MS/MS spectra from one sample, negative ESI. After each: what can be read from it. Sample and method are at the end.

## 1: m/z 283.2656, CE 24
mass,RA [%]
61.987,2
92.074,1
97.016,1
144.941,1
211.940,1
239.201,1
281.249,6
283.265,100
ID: The ion is C18H35O2-. Eluted at 809 s.

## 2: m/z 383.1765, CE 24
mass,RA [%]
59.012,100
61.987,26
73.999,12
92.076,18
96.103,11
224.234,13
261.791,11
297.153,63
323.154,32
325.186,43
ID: Neutral losses: C2H4O2 to 323.154. Ranked ion formulas (unconfirmed): C17H27N4O4S-, score 0.17. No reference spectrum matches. Eluted at 815 s.

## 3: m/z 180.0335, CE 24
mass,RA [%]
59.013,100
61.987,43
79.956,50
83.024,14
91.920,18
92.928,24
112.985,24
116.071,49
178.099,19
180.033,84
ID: Ranked ion formulas (unconfirmed): C5H10NO4S-, score 0.18. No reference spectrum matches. Eluted at 829 s.

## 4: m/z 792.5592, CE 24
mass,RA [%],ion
61.061,12,
61.987,13,
101.867,13,
121.852,12,
127.106,14,
169.170,14,
231.155,13,
283.266,36,C18H35O2-
329.251,100,C22H33O2-
ID: Tentative composition C45H79NO8P-. Eluted at 825 s.

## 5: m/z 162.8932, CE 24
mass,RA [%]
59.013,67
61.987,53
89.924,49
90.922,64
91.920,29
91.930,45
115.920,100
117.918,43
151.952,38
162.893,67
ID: Likely inorganic or metal-containing ion. The spectrum may be mixed. Eluted at 819 s.

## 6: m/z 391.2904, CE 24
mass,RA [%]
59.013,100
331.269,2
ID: Ranked ion formulas (unconfirmed): C21H43O4S-, score 0.15. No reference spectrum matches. Eluted at 809 s.

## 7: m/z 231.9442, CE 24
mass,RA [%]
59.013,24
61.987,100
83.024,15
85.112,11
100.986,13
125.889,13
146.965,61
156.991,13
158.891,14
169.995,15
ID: Likely inorganic or metal-containing ion. Eluted at 828 s.

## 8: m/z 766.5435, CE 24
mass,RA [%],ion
61.987,14,
237.254,10,
262.779,9,
283.267,44,C18H35O2-
303.234,100,C20H31O2-
304.238,16,
373.195,11,
492.937,12,
566.989,9,
684.803,10,
ID: Tentative composition C43H77NO8P-. Class: Glycerophospholipids. Eluted at 826 s.

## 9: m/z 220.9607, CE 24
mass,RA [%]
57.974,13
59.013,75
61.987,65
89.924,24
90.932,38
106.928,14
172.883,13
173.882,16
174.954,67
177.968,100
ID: Likely inorganic or metal-containing ion. Eluted at 807 s.

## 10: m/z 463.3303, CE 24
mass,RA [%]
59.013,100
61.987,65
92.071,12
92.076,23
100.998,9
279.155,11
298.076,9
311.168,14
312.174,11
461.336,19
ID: No formula scored well. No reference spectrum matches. Eluted at 800 s.

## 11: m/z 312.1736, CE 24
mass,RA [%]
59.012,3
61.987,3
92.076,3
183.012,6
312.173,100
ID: The ion is C17H27O3S-. The selected precursor is its M+1 isotope peak. Eluted at 823 s.

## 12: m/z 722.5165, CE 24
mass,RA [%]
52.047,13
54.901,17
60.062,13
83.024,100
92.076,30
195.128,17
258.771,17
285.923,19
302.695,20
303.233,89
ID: The ion is C41H73NO7P-. Eluted at 802 s.

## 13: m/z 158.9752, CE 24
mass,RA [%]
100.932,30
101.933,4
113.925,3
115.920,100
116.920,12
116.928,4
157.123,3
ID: Likely inorganic or metal-containing ion. Eluted at 820 s.

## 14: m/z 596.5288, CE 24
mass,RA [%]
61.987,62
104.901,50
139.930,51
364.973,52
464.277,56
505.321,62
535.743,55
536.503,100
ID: Tentative composition C36H70NO5-. This scan alone may not settle the call. Much of the strong signal is not assigned to this ion. Eluted at 809 s.

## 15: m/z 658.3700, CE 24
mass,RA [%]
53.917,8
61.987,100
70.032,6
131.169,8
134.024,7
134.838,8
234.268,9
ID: Ranked ion formulas (unconfirmed): C29H56NO15-, score 0.13. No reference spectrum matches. Eluted at 806 s.

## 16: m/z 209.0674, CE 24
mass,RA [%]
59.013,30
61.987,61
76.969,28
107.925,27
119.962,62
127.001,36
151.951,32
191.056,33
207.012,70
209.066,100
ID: Neutral losses: H2O to 191.056. No formula scored well. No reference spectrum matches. Eluted at 823 s.

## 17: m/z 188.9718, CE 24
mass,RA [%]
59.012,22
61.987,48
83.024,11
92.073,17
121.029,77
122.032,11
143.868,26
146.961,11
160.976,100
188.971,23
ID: Neutral losses: CO to 160.976, C2H2O to 146.961. No formula scored well. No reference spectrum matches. Eluted at 801 s.

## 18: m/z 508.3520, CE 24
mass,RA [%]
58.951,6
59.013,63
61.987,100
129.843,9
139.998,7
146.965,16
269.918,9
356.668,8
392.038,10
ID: Ranked ion formulas (unconfirmed): C25H50NO9-, score 0.29. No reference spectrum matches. Eluted at 807 s.

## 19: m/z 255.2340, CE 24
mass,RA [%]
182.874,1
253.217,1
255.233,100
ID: Tentative composition C16H31O2-. This scan alone may not settle the call. Eluted at 809 s.

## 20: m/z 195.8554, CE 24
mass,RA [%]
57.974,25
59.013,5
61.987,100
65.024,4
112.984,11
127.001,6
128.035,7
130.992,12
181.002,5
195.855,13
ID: Likely inorganic or metal-containing ion. Eluted at 812 s.

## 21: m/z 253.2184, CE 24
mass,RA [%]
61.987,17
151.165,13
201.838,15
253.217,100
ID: Tentative composition C16H29O2-. Possibly formed in the source. Eluted at 818 s.

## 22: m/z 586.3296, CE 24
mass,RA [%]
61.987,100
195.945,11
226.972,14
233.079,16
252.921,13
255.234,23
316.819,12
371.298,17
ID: Ranked ion formulas (unconfirmed): C25H53N3O8PS-, score 0.09. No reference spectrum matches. Eluted at 822 s.

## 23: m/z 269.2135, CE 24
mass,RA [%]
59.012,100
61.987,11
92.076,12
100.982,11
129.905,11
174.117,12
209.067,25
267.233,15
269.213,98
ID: Ranked ion formulas (unconfirmed): C16H29O3-, score 0.25. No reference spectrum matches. The spectrum may be mixed. Eluted at 811 s.

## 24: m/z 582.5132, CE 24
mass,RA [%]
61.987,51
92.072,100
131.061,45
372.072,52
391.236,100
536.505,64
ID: Tentative composition C35H68NO5-. This scan alone may not settle the call. Much of the strong signal is not assigned to this ion. Eluted at 808 s.

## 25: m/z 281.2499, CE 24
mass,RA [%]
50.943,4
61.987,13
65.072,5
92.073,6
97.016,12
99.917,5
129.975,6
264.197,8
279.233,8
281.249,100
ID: Tentative composition C18H33O2-. Eluted at 817 s.

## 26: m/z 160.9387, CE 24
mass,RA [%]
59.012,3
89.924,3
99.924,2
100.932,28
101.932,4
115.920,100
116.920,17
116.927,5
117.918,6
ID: Likely inorganic or metal-containing ion. The spectrum may be mixed. Eluted at 828 s.

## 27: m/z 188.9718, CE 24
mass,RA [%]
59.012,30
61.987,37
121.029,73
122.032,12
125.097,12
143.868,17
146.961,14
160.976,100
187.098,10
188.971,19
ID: Neutral losses: CO to 160.976, C2H2O to 146.961. No formula scored well. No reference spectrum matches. Eluted at 826 s.

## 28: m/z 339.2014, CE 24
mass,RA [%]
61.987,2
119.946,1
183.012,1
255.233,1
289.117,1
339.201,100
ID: Tentative composition C19H31O3S-. This scan alone may not settle the call. Eluted at 799 s.

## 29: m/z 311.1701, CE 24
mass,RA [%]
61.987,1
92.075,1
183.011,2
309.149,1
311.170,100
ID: Tentative composition C17H27O3S-. This scan alone may not settle the call. Eluted at 811 s.

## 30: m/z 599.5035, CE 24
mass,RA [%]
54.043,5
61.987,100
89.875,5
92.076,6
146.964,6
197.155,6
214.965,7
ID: Likely inorganic or metal-containing ion. Eluted at 808 s.

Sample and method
Species: Homo sapiens
Acquired on: Thermo Q Exactive Orbitrap
Study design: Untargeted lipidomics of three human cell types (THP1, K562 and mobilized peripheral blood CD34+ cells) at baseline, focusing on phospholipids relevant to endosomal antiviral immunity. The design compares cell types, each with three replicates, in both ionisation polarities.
This injection: strain: K562; material: cultured cells; genotype: IFITM3 overexpression; group: K562 Oe-IFITM3; chromatography: Reversed phase; ACQUITY UPLC HSS T3 (150 x 2.1mm,1.8um)
Title: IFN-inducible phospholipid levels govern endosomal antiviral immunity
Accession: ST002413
